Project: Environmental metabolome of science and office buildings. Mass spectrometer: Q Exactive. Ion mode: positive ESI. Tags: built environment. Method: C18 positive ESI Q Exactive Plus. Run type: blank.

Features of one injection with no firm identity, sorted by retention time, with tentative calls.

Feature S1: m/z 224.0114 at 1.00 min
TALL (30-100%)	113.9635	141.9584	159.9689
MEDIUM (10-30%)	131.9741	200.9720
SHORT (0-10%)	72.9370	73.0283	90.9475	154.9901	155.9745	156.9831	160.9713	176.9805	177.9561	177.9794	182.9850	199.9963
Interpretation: Likely inorganic or metal-containing ion.

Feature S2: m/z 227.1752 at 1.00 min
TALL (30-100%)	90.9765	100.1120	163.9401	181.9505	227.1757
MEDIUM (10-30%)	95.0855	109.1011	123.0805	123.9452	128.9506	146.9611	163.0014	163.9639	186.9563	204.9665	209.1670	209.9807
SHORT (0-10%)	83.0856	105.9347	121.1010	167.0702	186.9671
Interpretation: Ion formula probably C12H23N2O2+. Much of the strong signal is not assigned to this ion.

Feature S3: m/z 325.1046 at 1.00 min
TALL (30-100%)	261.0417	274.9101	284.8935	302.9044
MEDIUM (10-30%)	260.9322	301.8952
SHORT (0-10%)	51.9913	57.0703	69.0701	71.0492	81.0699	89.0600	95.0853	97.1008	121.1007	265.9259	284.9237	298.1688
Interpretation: Ion formula probably C14H22KO6+. This ion alone may not settle the call. Much of the strong signal is not assigned to this ion.
